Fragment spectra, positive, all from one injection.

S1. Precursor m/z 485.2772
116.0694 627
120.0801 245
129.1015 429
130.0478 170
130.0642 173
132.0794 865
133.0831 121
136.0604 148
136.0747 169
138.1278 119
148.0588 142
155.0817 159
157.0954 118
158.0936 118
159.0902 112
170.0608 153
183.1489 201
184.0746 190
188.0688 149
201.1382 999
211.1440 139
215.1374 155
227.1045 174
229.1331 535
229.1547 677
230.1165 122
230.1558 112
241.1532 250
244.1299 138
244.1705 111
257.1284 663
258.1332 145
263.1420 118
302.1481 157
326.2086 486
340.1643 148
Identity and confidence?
Best ion formula, uncertain: C26H37N4O5+. A better scan would help confirm this. RT 353 s.
Peaks: 302.1481: C16H20N3O3+; 263.1420: C19H19O+; 244.1705: C16H22NO+; 241.1532: C12H21N2O3+; 230.1165: C14H16NO2+; 229.1331: C14H17N2O+; 227.1045: C15H15O2+; 215.1374: C10H19N2O3+; 211.1440: C11H19N2O2+; 201.1382: C13H17N2+; 188.0688: C11H10NO2+; 184.0746: C12H10NO+; 183.1489: C10H19N2O+; 170.0608: C11H8NO+; 159.0902: C10H11N2+; 157.0954: C7H13N2O2+; 155.0817: C7H11N2O2+; 148.0588: C5H10NO4+; 138.1278: C9H16N+; 136.0747: C8H10NO+; 136.0604: C4H10NO4+; 132.0794: C9H10N+; 130.0642: C9H8N+; 129.1015: C6H13N2O+; 116.0694: C5H10NO2+

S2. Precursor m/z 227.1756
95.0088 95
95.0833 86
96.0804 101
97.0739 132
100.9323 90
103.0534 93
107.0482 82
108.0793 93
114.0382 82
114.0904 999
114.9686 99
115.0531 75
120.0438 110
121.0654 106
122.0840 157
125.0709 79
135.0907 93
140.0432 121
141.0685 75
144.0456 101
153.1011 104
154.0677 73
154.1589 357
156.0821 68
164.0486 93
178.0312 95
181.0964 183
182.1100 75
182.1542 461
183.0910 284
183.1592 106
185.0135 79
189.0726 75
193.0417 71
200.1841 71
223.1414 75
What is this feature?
Composition C12H23N2O2+; not identified further. Class: Carboxylic acids and derivatives. A better scan would help confirm this. RT 356 s.
Peaks: 182.1542: C11H20NO+ loss of CH3NO; 154.1589: C10H20N+ loss of C2H3NO2; 153.1011: C8H13N2O+ loss of C4H10O; 125.0709: C6H9N2O+; 121.0654: C8H9O+; 120.0438: C7H6NO+; 115.0531: C9H7+; 114.0904: C6H12NO+; 108.0793: C7H10N+; 107.0482: C7H7O+; 103.0534: C8H7+; 97.0739: C5H9N2+; 96.0804: C6H10N+; 95.0833: C7H11+

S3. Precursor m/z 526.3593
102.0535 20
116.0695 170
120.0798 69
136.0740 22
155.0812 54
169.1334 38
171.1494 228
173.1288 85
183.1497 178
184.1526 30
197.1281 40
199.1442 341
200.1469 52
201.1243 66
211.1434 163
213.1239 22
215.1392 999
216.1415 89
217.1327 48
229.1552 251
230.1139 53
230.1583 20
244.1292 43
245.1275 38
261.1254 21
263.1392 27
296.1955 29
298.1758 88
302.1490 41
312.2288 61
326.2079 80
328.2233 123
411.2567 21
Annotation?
C26H48N5O6+; most likely C26H47N5O6 as [M+H]+. No structure assigned. RT 326 s.
Peaks: 328.2233: C16H30N3O4+; 326.2079: C16H28N3O4+; 312.2288: C16H30N3O3+; 298.1758: C14H24N3O4+; 217.1327: C13H17N2O+; 211.1434: C11H19N2O2+; 199.1442: C10H19N2O2+; 197.1281: C10H17N2O2+; 183.1497: C10H19N2O+; 173.1288: C8H17N2O2+; 171.1494: C9H19N2O+; 155.0812: C7H11N2O2+; 116.0695: C5H10NO2+

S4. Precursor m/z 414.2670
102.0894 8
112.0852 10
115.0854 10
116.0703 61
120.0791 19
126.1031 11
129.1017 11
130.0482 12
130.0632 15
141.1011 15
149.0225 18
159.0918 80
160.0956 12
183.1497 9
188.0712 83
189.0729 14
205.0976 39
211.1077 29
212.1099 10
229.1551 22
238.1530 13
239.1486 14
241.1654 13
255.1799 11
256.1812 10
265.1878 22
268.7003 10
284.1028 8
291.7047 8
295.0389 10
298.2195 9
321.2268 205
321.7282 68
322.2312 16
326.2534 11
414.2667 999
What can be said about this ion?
Small ions: 116.0703 C5H10NO2+, 115.0854 C5H11N2O+. RT 354 s.

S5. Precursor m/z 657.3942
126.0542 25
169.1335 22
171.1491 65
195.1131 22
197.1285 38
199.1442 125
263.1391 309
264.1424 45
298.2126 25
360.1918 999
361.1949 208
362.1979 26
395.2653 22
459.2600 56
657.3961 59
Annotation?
[M+H]+ of C34H52N6O7; probably CC(C)C(N)C(=O)NC(C(=O)NC(C(=O)N1CCCC1C(=O)N1CCCC1C(=O)NC(Cc1ccccc1)C(=O)O)C(C)C)C(C)C or a near isomer. Class: Polypeptides. RT 343 s.
Ranked candidates for C34H52N6O7 [M+H]+: CC(C)C(N)C(=O)NC(C(=O)NC(C(=O)N1CCCC1C(=O)N1CCCC1C(=O)NC(Cc1ccccc1)C(=O)O)C(C)C)C(C)C: 0.72; other: 0.28
Peaks: 657.3961: C34H53N6O7+ precursor; 459.2600: C24H35N4O5+; 199.1442: C10H19N2O2+; 171.1491: C9H19N2O+

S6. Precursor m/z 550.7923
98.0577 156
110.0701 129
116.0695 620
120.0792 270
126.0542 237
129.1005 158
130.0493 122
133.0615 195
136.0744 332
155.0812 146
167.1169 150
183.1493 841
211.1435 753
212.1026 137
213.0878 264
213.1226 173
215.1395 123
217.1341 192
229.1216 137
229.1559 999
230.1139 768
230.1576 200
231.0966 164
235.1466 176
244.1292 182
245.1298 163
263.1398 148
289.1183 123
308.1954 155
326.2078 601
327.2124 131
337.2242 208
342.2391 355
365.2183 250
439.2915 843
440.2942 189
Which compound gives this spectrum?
Small ions: 116.0695 C5H10NO2+. RT 352 s.

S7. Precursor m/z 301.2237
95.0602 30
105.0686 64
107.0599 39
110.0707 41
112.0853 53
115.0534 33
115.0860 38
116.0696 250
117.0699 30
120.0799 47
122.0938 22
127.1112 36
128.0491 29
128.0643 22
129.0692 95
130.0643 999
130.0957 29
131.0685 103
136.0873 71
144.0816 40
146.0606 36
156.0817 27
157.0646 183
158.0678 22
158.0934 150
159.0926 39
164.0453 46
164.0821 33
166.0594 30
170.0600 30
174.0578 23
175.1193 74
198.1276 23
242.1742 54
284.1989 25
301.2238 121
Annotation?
Best ion formula, uncertain: C14H29N4O3+. A better scan would help confirm this. RT 339 s.
Peaks: 301.2238: C14H29N4O3+ precursor; 242.1742: C13H24NO3+ loss of CH5N3; 157.0646: C11H9O+; 130.0643: C9H8N+; 129.0692: C10H9+; 116.0696: C5H10NO2+; 112.0853: C5H10N3+; 110.0707: C5H8N3+; 105.0686: C8H9+

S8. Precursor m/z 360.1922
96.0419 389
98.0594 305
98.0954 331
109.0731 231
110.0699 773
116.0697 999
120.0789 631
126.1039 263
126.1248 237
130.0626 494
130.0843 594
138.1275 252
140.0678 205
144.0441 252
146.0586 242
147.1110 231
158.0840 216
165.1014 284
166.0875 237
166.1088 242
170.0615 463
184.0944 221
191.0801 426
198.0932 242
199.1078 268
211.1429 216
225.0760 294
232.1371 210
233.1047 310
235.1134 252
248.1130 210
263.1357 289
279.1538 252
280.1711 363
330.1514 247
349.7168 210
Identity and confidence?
Small ions: 138.1275 C9H16N+, 116.0697 C5H10NO2+, 98.0954 C6H12N+. Tentative formulas, best first: C16H30N3O4S+ (score 0.11, explains 100%). RT 361 s.

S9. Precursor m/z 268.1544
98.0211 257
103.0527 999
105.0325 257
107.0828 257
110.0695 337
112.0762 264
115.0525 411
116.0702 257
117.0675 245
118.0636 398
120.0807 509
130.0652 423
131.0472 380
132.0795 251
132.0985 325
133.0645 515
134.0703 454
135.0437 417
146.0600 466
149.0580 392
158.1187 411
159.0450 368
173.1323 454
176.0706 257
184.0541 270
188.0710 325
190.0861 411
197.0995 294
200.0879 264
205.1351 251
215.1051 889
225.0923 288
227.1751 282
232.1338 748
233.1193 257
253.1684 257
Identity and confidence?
C14H22NO4+; most likely C14H21NO4 as [M+H]+. No structure assigned. A better scan would help confirm this. RT 309 s.
Peaks: 232.1338: C14H18NO2+ loss of 2 H2O; 215.1051: C14H15O2+ loss of 2 H2O + NH3; 190.0861: C11H12NO2+ loss of C3H10O2; 188.0710: C11H10NO2+ loss of C3H12O2; 173.1323: C13H17+ loss of CH5NO4; 149.0580: C9H9O2+; 146.0600: C9H8NO+; 135.0437: C8H7O2+; 133.0645: C9H9O+; 132.0795: C9H10N+; 131.0472: C9H7O+; 130.0652: C9H8N+; 118.0636: C8H8N+; 117.0675: C9H9+; 116.0702: C5H10NO2+; 115.0525: C9H7+; 112.0762: C6H10NO+; 105.0325: C7H5O+; 103.0527: C8H7+

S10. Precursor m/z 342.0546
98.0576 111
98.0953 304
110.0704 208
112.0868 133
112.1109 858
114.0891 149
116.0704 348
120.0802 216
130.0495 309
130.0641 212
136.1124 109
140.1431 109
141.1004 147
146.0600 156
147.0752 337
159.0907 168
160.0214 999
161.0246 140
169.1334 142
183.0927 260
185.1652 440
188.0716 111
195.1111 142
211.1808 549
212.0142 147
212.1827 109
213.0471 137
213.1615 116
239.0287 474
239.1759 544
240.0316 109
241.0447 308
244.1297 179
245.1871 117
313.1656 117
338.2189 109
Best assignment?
Best ion formula, uncertain: C16H12N3O4S+. A better scan would help confirm this. RT 329 s.

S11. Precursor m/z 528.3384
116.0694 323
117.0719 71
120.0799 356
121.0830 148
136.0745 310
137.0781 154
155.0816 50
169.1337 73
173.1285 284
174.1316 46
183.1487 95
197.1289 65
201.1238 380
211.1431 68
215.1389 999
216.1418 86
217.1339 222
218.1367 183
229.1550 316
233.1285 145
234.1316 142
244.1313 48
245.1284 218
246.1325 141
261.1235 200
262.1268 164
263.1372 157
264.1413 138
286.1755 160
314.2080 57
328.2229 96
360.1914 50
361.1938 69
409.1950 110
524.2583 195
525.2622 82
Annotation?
C25H46N5O7+; most likely C25H45N5O7 as [M+H]+. No structure assigned. RT 309 s.
Peaks: 361.1938: C16H29N2O7+; 328.2229: C16H30N3O4+; 314.2080: C15H28N3O4+; 263.1372: C14H19N2O3+; 244.1313: C15H18NO2+; 217.1339: C13H17N2O+; 215.1389: C10H19N2O3+; 211.1431: C11H19N2O2+; 197.1289: C10H17N2O2+; 183.1487: C10H19N2O+; 173.1285: C8H17N2O2+; 169.1337: C9H17N2O+; 155.0816: C7H11N2O2+; 136.0745: C8H10NO+; 116.0694: C5H10NO2+

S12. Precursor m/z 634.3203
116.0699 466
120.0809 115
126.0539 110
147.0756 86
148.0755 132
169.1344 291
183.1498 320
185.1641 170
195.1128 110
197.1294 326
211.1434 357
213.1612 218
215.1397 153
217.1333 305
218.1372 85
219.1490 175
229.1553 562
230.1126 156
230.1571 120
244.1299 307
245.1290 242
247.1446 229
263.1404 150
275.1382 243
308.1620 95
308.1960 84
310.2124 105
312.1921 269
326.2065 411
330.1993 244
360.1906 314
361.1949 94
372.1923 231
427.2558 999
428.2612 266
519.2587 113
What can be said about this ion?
Best ion formula, uncertain: C32H45N5NaO7+. This ion alone may not settle the call. RT 353 s.
Peaks: 219.1490: C13H19N2O+; 217.1333: C13H17N2O+; 185.1641: C10H21N2O+; 183.1498: C10H19N2O+; 169.1344: C9H17N2O+; 148.0755: C9H10NO+; 126.0539: C6H8NO2+; 116.0699: C5H10NO2+

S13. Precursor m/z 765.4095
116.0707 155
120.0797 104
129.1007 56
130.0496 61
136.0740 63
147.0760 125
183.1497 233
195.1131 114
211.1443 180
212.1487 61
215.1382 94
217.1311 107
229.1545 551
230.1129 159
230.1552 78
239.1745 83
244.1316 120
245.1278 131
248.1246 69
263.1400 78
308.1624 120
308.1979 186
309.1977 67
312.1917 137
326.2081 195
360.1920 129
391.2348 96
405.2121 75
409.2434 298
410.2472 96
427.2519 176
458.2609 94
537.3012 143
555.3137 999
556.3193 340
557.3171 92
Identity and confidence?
Small ions: 116.0707 C5H10NO2+. RT 341 s.

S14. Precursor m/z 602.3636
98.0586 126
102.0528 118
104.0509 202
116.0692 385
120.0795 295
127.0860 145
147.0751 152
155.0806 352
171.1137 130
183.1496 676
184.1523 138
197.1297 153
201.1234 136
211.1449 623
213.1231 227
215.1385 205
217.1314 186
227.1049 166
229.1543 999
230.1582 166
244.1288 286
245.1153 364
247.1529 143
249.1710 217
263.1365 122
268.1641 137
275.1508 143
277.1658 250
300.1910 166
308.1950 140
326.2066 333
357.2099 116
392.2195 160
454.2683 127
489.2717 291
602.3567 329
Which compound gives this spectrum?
C30H48N7O6+; most likely C30H47N7O6 as [M+H]+. No structure assigned. A better scan would help confirm this. RT 310 s.
Peaks: 602.3567: C30H48N7O6+ precursor; 489.2717: C25H37N4O6+; 357.2099: C16H29N4O5+; 308.1950: C16H26N3O3+; 268.1641: C13H22N3O3+; 229.1543: C11H21N2O3+; 217.1314: C13H17N2O+; 215.1385: C10H19N2O3+; 213.1231: C10H17N2O3+; 201.1234: C9H17N2O3+; 197.1297: C15H17+; 183.1496: C10H19N2O+; 171.1137: C8H15N2O2+; 155.0806: C7H11N2O2+; 147.0751: C5H11N2O3+; 127.0860: C6H11N2O+; 116.0692: C5H10NO2+; 98.0586: C5H8NO+

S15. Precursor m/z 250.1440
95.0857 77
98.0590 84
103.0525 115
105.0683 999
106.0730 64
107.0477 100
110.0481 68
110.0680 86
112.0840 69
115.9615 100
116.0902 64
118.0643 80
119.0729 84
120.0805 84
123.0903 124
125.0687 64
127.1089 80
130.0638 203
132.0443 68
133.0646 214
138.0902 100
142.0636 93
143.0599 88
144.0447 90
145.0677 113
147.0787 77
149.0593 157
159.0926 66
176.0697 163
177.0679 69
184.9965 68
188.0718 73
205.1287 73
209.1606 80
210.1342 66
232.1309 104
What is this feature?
Best ion formula, uncertain: C14H20NO3+. RT 350 s.
Peaks: 232.1309: C14H18NO2+ loss of H2O; 176.0697: C10H10NO2+ loss of C4H10O; 149.0593: C9H9O2+; 147.0787: C10H11O+; 138.0902: C8H12NO+; 133.0646: C9H9O+; 132.0443: C8H6NO+; 130.0638: C9H8N+; 118.0643: C8H8N+; 107.0477: C7H7O+; 105.0683: C8H9+; 103.0525: C8H7+; 98.0590: C5H8NO+; 95.0857: C7H11+

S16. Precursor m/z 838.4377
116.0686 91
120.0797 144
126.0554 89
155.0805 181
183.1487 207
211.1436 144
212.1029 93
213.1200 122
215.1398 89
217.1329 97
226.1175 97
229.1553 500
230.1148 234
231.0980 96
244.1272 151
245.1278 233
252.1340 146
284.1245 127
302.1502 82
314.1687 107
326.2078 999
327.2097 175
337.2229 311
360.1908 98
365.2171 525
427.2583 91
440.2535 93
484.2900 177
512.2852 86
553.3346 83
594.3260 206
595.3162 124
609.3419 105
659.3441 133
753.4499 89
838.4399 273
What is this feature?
C41H60N9O10+; most likely C41H59N9O10 as [M+H]+. No structure assigned. Class: Peptidomimetics. A better scan would help confirm this. RT 316 s.
Ranked candidates for C41H59N9O10 [M+H]+: CCC(C)C(NC(=O)C1CCCN1C(=O)CNC(=O)C1CCCN1C(=O)C(Cc1ccccc1)NC(=O)C1CCCN1)C(=O)N1CCCC1C(=O)NC(CC(N)=O)C(=O)O: 0.46; CC(C)CC(NC(=O)C1CCCN1C(=O)CNC(=O)C1CCCN1C(=O)C(Cc1ccccc1)NC(=O)C1CCCN1)C(=O)N1CCCC1C(=O)NC(CC(N)=O)C(=O)O (in silico): 0.04; other: 0.50
Peaks: 838.4399: C41H60N9O10+ precursor; 226.1175: C10H16N3O3+; 217.1329: C13H17N2O+; 212.1029: C9H14N3O3+; 211.1436: C11H19N2O2+; 183.1487: C10H19N2O+; 155.0805: C7H11N2O2+; 126.0554: C6H8NO2+

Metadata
Organism or sample type: Photorhabdus or Xenorhabdus
Acquired on: impact
Preparation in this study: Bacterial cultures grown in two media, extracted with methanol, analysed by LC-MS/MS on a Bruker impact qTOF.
Material: bacterial culture extract
Method: Bruker impact qTOF LC-MS/MS
Extract: methanol
Data set: PhotoXeno Thai screen
Tags: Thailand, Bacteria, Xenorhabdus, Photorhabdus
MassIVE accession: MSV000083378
